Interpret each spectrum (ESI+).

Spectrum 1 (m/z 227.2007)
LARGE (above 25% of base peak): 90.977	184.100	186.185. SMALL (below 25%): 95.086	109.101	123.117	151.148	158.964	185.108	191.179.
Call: C14H27O2+; most likely C14H26O2 as [M+H]+. No structure assigned. Some main peaks are unassigned, so the spectrum may be mixed. Retention 9.8 min.

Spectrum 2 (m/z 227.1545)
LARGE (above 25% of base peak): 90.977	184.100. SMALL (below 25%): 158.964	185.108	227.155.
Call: Likely N-Isopropyl-N-phenyl-p-phenylenediamine, CC(C)Nc1ccc(Nc2ccccc2)cc1 (C15H18N2, [M+H]+). Retention 10.3 min.
Peak assignments: 184.100 C12H12N2+•; 185.108 C12H13N2+ loss of C3H6; 227.155 C15H19N2+ (precursor)
Candidates for C15H18N2 [M+H]+, with the chance of each: N-Isopropyl-N-phenyl-p-phenylenediamine, CC(C)Nc1ccc(Nc2ccccc2)cc1 (0.72); something else (0.28)

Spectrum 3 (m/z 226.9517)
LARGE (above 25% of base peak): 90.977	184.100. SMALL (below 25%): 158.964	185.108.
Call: Likely salt cluster ion: C3HO4F3Na3+. Retention 10.5 min.

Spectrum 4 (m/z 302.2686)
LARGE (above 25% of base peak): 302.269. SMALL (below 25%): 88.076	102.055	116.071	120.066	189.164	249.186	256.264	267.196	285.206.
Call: [M+H]+ of C17H35NO3; probably CCCCCCCCCCCCCNC(C(=O)O)C(C)O or a near isomer. Likely class: Carboxylic acids and derivatives. Retention 9.3 min.
Peak assignments: 88.076 C4H10NO+; 102.055 C4H8NO2+; 116.071 C5H10NO2+; 120.066 C4H10NO3+; 189.164 C14H21+; 256.264 C16H34NO+ loss of CH2O2; 302.269 C17H36NO3+ (precursor)
Candidates for C17H35NO3 [M+H]+, with the chance of each: CCCCCCCCCCCCCNC(C(=O)O)C(C)O (0.41); something else (0.59)

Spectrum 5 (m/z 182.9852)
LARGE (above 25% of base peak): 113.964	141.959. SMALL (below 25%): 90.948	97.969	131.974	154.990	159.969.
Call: Reads as inorganic or metal-containing ion. Retention 9.4 min.

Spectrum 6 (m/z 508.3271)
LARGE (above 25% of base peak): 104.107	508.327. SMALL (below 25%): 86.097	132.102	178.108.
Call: [M+H]+ of C28H45NO7; probably CCC=CCC=CCC=CCC=CCC=CCC(=O)OCC(O)COC(OCC[N+](C)(C)C)C(=O)[O-] or a near isomer. Retention 9.5 min.
Peak assignments: 86.097 C5H12N+; 104.107 C5H14NO+; 132.102 C6H14NO2+; 178.108 C7H16NO4+; 508.327 C28H46NO7+ (precursor)
Candidates for C28H45NO7 [M+H]+, with the chance of each: CCC=CCC=CCC=CCC=CCC=CCC(=O)OCC(O)COC(OCC[N+](C)(C)C)C(=O)[O-] (0.71); something else (0.29)

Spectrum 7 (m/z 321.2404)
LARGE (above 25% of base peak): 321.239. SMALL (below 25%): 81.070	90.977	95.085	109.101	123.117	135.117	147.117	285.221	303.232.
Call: Tentative composition C18H34NaO3+. This spectrum alone may not be enough to confirm it. Retention 10.4 min.

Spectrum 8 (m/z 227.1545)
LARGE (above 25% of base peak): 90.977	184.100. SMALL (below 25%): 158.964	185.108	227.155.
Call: Likely N-Isopropyl-N-phenyl-p-phenylenediamine, CC(C)Nc1ccc(Nc2ccccc2)cc1 (C15H18N2, [M+H]+). Some main peaks are unassigned, so the spectrum may be mixed. Retention 10.5 min.

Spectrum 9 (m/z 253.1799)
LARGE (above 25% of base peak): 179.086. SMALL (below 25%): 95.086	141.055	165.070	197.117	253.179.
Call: C15H25O3+; most likely C15H24O3 as [M+H]+. No structure assigned. Some main peaks are unassigned, so the spectrum may be mixed. Retention 9.9 min.

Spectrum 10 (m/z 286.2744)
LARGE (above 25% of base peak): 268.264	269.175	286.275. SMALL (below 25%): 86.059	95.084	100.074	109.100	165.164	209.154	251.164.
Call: C17H36NO2+; most likely C17H35NO2 as [M+H]+. No structure assigned. This scan alone may not settle the call. Retention 9.4 min.
Peak assignments: 268.264 C17H34NO+ loss of H2O; 286.275 C17H36NO2+ (precursor)

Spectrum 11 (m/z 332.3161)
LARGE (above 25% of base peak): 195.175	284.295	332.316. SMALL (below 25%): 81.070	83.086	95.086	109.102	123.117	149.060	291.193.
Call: C19H42NO3+; most likely C19H41NO3 as [M+H]+. No structure assigned. This scan alone may not settle the call. Retention 10.0 min.
Peak assignments: 81.070 C6H9+; 83.086 C6H11+; 95.086 C7H11+; 109.102 C8H13+; 123.117 C9H15+; 284.295 C18H38NO+ loss of CH4O2; 332.316 C19H42NO3+ (precursor)
Candidates for C19H41NO3 [M+H]+, with the chance of each: CCCCCCCCCCCCCCC[N+]([O-])(CCO)CCO (in silico) (0.13); something else (0.87)

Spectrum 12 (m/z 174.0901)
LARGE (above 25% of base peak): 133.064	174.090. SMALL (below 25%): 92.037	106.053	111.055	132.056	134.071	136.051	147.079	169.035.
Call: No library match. No formula scored well. Precursor loses HCN to 147.079. Small ions: 134.071 C7H8N3+, 132.056 C7H6N3+. Retention 10.5 min.

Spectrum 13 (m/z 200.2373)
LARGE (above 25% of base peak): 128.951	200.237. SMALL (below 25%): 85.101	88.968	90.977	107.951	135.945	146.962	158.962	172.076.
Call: Ion formula C13H30N+; adduct and structure open. Retention 9.4 min.

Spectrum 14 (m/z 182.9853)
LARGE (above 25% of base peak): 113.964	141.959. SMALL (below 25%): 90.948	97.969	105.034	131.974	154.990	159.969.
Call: Reads as inorganic or metal-containing ion. Retention 9.6 min.

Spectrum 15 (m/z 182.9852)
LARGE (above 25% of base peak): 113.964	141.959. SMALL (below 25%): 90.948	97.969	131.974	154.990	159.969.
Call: Reads as inorganic or metal-containing ion. Retention 8.9 min.

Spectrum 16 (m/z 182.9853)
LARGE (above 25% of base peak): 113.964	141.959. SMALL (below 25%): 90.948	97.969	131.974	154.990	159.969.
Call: Reads as inorganic or metal-containing ion. Retention 9.1 min.

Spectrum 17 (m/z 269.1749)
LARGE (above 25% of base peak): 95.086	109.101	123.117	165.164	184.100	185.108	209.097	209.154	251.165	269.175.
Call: Ion formula C15H25O4+; adduct and structure open. Retention 9.4 min.
Peak assignments: 95.086 C7H11+; 109.101 C8H13+; 123.117 C9H15+; 165.164 C12H21+; 209.154 C13H21O2+ loss of C2H4O2; 251.165 C15H23O3+ loss of H2O; 269.175 C15H25O4+ (precursor)

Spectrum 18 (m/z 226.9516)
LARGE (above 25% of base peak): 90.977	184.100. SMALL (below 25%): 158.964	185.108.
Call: Likely salt cluster ion: C3HO4F3Na3+. Retention 10.2 min.

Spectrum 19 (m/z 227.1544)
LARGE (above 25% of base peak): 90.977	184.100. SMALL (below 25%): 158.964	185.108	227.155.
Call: Likely N-Isopropyl-N-phenyl-p-phenylenediamine, CC(C)Nc1ccc(Nc2ccccc2)cc1 (C15H18N2, [M+H]+). Retention 10.6 min.
Peak assignments: 184.100 C12H12N2+•; 185.108 C12H13N2+ loss of C3H6; 227.155 C15H19N2+ (precursor)
Candidates for C15H18N2 [M+H]+, with the chance of each: N-Isopropyl-N-phenyl-p-phenylenediamine, CC(C)Nc1ccc(Nc2ccccc2)cc1 (0.72); something else (0.28)

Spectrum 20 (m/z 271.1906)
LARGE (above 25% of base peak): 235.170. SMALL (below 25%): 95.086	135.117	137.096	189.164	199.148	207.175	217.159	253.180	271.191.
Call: Tentatively the lipid FA 15:2;O2 (C15H26O4, [M+H]+). Retention 8.9 min.
Peak assignments: 95.086 C7H11+; 135.117 C10H15+; 137.096 C9H13O+; 189.164 C14H21+ loss of CH6O4; 199.148 C15H19+ loss of H8O4; 207.175 C14H23O+ loss of CH2O2 + H2O; 217.159 C15H21O+ loss of 3 H2O; 235.170 C15H23O2+ loss of 2 H2O; 253.180 C15H25O3+ loss of H2O; 271.191 C15H27O4+ (precursor)

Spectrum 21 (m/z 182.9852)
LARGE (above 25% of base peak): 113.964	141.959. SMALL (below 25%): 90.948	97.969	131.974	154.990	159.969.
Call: Reads as inorganic or metal-containing ion. Retention 9.0 min.

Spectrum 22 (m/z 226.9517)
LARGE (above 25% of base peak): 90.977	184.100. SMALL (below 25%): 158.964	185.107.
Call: Likely salt cluster ion: C3HO4F3Na3+. Retention 10.3 min.

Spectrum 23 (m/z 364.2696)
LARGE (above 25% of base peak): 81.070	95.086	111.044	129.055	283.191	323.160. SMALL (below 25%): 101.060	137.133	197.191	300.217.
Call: C18H38NO6+; most likely C18H34O6 as [M+NH4]+. No structure assigned. Retention 10.0 min.
Peak assignments: 81.070 C6H9+; 95.086 C7H11+; 101.060 C5H9O2+; 111.044 C6H7O2+; 129.055 C6H9O3+; 137.133 C10H17+; 197.191 C13H25O+; 283.191 C16H27O4+ loss of C2H11NO2; 300.217 C16H30NO4+ loss of C2H8O2

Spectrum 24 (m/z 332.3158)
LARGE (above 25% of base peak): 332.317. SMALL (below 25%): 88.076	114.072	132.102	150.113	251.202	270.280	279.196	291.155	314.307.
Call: C19H42NO3+; most likely C19H41NO3 as [M+H]+. No structure assigned. Retention 9.2 min.
Peak assignments: 88.076 C4H10NO+; 132.102 C6H14NO2+; 150.113 C6H16NO3+; 270.280 C17H36NO+ loss of C2H6O2; 332.317 C19H42NO3+ (precursor)
Candidates, with the chance of each: CCCCCCCCCCCCCN(CCO)CCOCCO as [M+H]+ (in silico) (0.19); tris(2-hydroxyethyl)-tridecylazanium, CCCCCCCCCCCCC[N+](CCO)(CCO)CCO as [M]+ (0.08); something else (0.73)

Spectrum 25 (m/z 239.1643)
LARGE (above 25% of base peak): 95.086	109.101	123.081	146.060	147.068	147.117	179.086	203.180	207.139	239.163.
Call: Ion formula C14H23O3+; adduct and structure open. Retention 9.9 min.
Peak assignments: 95.086 C7H11+; 109.101 C8H13+; 123.081 C8H11O+; 147.117 C11H15+ loss of C3H8O3; 207.139 C13H19O2+ loss of CH4O; 239.163 C14H23O3+ (precursor)

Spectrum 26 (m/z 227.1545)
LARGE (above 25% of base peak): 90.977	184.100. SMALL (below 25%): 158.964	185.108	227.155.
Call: Likely N-Isopropyl-N-phenyl-p-phenylenediamine, CC(C)Nc1ccc(Nc2ccccc2)cc1 (C15H18N2, [M+H]+). Retention 10.2 min.
Peak assignments: 184.100 C12H12N2+•; 185.108 C12H13N2+ loss of C3H6; 227.155 C15H19N2+ (precursor)
Candidates for C15H18N2 [M+H]+, with the chance of each: N-Isopropyl-N-phenyl-p-phenylenediamine, CC(C)Nc1ccc(Nc2ccccc2)cc1 (0.72); something else (0.28)

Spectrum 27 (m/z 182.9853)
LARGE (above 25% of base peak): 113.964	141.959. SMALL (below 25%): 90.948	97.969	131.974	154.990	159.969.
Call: Reads as inorganic or metal-containing ion. Retention 9.3 min.

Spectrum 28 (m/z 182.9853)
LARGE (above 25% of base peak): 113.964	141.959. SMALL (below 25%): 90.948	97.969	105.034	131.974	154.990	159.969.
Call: Reads as inorganic or metal-containing ion. Retention 9.5 min.

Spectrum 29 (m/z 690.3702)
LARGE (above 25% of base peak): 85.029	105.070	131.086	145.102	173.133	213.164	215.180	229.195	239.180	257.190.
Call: Tentative composition C33H56NO14+. Retention 9.3 min.
Peak assignments: 85.029 C4H5O2+; 105.070 C8H9+; 131.086 C10H11+; 145.102 C11H13+; 173.133 C13H17+; 213.164 C16H21+; 215.180 C16H23+; 229.195 C17H25+; 239.180 C18H23+; 257.190 C18H25O+

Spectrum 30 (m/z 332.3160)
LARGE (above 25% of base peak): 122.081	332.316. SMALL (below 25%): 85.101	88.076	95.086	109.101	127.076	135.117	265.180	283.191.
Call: C19H42NO3+; most likely C19H41NO3 as [M+H]+. No structure assigned. This scan alone may not settle the call. Retention 9.8 min.
Peak assignments: 85.101 C6H13+; 88.076 C4H10NO+; 95.086 C7H11+; 109.101 C8H13+; 122.081 C4H12NO3+; 127.076 C7H11O2+; 135.117 C10H15+; 332.316 C19H42NO3+ (precursor)
Candidates for C19H41NO3 [M+H]+, with the chance of each: CCCCCCCCCCCCCCC[N+]([O-])(CCO)CCO (in silico) (0.13); something else (0.87)

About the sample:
Source given for the study: environmental samples
Acquired on: Q Exactive
Setting: pier surface seawater
Material: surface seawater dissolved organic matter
Extract: solid phase extraction (PPL)
Dataset: DOM Inter-Lab LC-MS/MS study - SIO DOM sample
Repository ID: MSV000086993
